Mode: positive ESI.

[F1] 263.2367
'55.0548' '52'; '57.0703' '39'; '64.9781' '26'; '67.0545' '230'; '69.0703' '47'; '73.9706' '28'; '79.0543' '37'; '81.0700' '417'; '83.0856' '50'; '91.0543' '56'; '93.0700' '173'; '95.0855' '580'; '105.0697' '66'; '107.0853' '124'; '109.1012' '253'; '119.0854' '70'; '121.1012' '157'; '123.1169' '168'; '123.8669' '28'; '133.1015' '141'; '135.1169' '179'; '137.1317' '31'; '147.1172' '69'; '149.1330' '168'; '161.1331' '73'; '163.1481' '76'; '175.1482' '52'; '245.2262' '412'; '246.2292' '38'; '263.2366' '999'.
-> The ion is C18H31O+. Confidence 1.00. Retention time: 6.4 min.
Peak assignments: 55.0548 C4H7+; 57.0703 C4H9+; 67.0545 C5H7+; 69.0703 C5H9+; 79.0543 C6H7+; 81.0700 C6H9+; 83.0856 C6H11+; 91.0543 C7H7+; 93.0700 C7H9+; 95.0855 C7H11+; 105.0697 C8H9+; 107.0853 C8H11+; 109.1012 C8H13+; 119.0854 C9H11+; 121.1012 C9H13+; 123.1169 C9H15+; 133.1015 C10H13+; 135.1169 C10H15+; 137.1317 C10H17+; 147.1172 C11H15+; 149.1330 C11H17+; 161.1331 C12H17+; 163.1481 C12H19+; 175.1482 C13H19+ loss of C5H12O; 245.2262 C18H29+ loss of H2O; 263.2366 C18H31O+ (precursor)

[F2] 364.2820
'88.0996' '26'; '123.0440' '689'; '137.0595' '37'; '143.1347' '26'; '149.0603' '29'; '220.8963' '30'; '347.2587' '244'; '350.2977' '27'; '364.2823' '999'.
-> Tentative composition C20H39NNaO3+. Another ion of the same compound would help confirm this. Confidence 0.87. Retention time: 6.6 min.
Peak assignments: 123.0440 C7H7O2+; 137.0595 C8H9O2+; 364.2823 C20H39NNaO3+ (precursor)

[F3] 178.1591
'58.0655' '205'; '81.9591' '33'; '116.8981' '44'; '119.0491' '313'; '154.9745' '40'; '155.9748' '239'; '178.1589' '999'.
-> Tentative composition C12H20N+. Retention time: 6.3 min.

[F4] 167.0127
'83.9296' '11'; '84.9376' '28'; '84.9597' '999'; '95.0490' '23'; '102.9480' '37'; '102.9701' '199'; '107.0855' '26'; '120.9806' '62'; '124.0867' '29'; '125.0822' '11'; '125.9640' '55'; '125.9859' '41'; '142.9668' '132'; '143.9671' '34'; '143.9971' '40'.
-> Likely inorganic or metal-containing ion. Confidence 0.80. Retention time: 6.6 min.

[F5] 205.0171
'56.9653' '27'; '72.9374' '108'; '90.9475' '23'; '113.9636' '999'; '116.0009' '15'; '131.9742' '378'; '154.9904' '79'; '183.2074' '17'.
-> Likely inorganic or metal-containing ion. Confidence 0.80. Retention time: 6.2 min.

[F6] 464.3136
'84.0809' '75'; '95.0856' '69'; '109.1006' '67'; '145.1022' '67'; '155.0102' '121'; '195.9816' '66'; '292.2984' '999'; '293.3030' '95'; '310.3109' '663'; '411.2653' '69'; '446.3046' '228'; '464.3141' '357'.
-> The ion is C23H47NO6P+. Confidence 1.00. Retention time: 6.5 min.
Peak assignments: 84.0809 C5H10N+; 95.0856 C7H11+; 109.1006 C8H13+; 155.0102 C3H8O5P+; 310.3109 C20H40NO+; 411.2653 C23H40O4P+ loss of 2 H2O + NH3; 446.3046 C23H45NO5P+ loss of H2O; 464.3141 C23H47NO6P+ (precursor)

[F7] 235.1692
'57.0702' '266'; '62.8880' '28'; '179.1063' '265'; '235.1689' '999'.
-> Tentatively 3,5-Ditert-butyl-4-hydroxybenzaldehyde, CC(C)(C)c1cc(C=O)cc(C(C)(C)C)c1O or a related isomer (C15H22O2, [M+H]+). Confidence 0.50. Retention time: 6.3 min.
Peak assignments: 57.0702 C4H9+; 179.1063 C11H15O2+ loss of C4H8; 235.1689 C15H23O2+ (precursor)
Chance of each structure for C15H22O2 [M+H]+: 0.44 3,5-Ditert-butyl-4-hydroxybenzaldehyde, CC(C)(C)c1cc(C=O)cc(C(C)(C)C)c1O; 0.13 3,5-Di-tert-butylsalicylaldehyde, CC(C)(C)c1cc(C=O)c(O)c(C(C)(C)C)c1; 0.43 other

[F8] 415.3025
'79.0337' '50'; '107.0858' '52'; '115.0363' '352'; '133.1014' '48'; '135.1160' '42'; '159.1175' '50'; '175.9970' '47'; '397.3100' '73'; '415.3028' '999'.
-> Tentative composition C21H44NaO6+. A better scan would help confirm this. Confidence 0.74. Retention time: 6.4 min.
Peak assignments: 107.0858 C8H11+; 115.0363 C3H8NaO3+; 133.1014 C10H13+; 135.1160 C10H15+; 159.1175 C12H15+; 415.3028 C21H44NaO6+ (precursor)

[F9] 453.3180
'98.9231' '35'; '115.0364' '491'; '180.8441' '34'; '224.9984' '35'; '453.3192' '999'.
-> Tentative composition C24H46NaO6+. Confidence 0.55. Retention time: 6.6 min.
Peak assignments: 115.0364 C3H8NaO3+; 453.3192 C24H46NaO6+ (precursor)
Chance of each structure for C24H46O6 [M+Na]+: 0.10 Sorbitan stearate, CCCCCCCCCCCCCCCCCC(=O)OCC(O)C1OCC(O)C1O; 0.90 other

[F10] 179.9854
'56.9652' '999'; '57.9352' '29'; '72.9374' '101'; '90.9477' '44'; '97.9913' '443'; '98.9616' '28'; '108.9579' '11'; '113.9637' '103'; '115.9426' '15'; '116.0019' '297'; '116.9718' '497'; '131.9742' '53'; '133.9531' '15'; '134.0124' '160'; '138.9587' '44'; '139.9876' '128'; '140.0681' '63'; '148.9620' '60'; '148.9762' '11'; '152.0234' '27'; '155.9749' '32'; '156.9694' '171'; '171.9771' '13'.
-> Likely inorganic or metal-containing ion. Confidence 0.80. Retention time: 6.5 min.

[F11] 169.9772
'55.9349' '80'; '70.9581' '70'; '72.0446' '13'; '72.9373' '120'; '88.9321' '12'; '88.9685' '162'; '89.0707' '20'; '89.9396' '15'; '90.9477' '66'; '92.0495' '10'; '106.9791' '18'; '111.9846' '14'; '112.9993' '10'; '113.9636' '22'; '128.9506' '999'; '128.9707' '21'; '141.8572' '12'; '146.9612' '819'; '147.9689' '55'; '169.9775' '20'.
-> Likely inorganic or metal-containing ion. Confidence 0.80. Retention time: 6.6 min.

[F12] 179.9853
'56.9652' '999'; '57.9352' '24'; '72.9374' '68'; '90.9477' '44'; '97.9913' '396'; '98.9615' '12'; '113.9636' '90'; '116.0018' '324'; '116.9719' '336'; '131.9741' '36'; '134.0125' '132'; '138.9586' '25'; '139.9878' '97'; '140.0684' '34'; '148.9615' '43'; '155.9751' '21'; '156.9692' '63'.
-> Likely inorganic or metal-containing ion. Confidence 0.80. Retention time: 6.1 min.

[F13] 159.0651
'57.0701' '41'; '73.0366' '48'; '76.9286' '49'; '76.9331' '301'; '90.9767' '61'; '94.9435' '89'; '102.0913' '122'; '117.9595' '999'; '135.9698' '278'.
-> Likely inorganic or metal-containing ion. Confidence 0.80. Retention time: 6.5 min.

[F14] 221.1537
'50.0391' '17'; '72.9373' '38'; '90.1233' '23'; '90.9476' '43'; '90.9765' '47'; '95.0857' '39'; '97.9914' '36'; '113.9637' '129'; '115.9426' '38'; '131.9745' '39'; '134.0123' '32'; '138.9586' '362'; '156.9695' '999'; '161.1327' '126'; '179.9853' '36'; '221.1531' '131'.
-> The ion is C14H21O2+. A better scan would help confirm this. Much of the strong signal is not assigned to this ion. Retention time: 6.4 min.

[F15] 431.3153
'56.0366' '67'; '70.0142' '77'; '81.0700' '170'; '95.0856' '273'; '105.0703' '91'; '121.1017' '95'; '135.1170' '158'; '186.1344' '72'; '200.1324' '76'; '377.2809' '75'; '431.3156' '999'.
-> Tentative composition C27H43O4+. Confidence 0.85. Retention time: 6.1 min.
Peak assignments: 81.0700 C6H9+; 95.0856 C7H11+; 105.0703 C8H9+; 121.1017 C9H13+; 135.1170 C10H15+; 431.3156 C27H43O4+ (precursor)

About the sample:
Sample origin: Rattus norvegicus
MS platform: Q Exactive
Extract: 50% MeOH
Setting: site NY
Material: cecum
Method: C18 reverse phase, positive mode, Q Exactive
Project: CMI - SEED - Cecum Metabolomics
